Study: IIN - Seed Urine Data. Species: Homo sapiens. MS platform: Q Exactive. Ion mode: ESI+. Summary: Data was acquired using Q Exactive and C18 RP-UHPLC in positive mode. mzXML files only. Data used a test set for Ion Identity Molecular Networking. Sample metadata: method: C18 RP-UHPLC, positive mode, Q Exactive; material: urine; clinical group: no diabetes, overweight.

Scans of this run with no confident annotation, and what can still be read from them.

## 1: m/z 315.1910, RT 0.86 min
+++ (above 20% of base peak): 154.086 [C8H12NO2+]	315.191 [C15H27N2O5+ (precursor)]	172.097 [C8H14NO3+]
++ (5-20%): 162.112 [C7H16NO3+]	85.028 [C4H5O2+]	149.060 [C9H9O2+]	256.118 [C12H18NO5+ (loss of C3H9N)]	232.049	60.081 [C3H10N+]	214.038
Best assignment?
Tentative composition C15H27N2O5+. A better scan would help confirm this. (p = 0.87)

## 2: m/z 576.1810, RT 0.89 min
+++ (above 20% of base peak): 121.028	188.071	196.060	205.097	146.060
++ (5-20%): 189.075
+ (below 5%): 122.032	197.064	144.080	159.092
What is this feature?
Candidate ion formulas, none certain: C26H30N3O12+ (100% of fragment height). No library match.

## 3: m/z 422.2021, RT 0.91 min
+++ (above 20% of base peak): 85.028 [C4H5O2+]	188.070 [C11H10NO2+]	246.170 [C12H24NO4+]	213.123	70.065 [C4H8N+]	114.066	422.202 [C18H32NO10+ (precursor)]	233.040	187.097 [C9H15O4+]	205.098
What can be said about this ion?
Tentative composition C18H32NO10+. (p = 0.56)

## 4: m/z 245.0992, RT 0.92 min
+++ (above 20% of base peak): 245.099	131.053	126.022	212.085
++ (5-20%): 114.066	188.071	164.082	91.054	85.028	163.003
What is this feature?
Small ions: 114.066 C4H8N3O+, 91.054 C7H7+. Often a marker: 91.054 (benzyl or tropylium); isomers are possible. Formula: undetermined. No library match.

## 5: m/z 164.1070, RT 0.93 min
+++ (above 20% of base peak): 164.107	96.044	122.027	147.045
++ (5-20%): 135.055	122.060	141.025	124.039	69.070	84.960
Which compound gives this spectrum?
Tentative composition C10H14NO+.

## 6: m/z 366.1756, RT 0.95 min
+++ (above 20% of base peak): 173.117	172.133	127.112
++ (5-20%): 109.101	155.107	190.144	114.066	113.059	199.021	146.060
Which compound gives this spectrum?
Losses from the precursor: C6H8O6 to 190.144. Small ions: 173.117 C9H17O3+, 172.133 C9H18NO2+, 155.107 C9H15O2+, 127.112 C8H15O+, 114.066 C4H8N3O+, 113.059 C6H9O2+, 109.101 C8H13+. Formula: undetermined. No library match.

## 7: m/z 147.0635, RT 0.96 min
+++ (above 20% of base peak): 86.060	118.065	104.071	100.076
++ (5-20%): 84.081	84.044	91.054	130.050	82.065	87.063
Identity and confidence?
Tentative composition C9H8NO+. The selected precursor is its M+1 isotope peak.

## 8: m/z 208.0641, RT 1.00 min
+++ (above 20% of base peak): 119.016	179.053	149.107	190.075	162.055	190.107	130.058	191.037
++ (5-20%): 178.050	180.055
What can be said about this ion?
Tentative composition C7H14NO4S+.
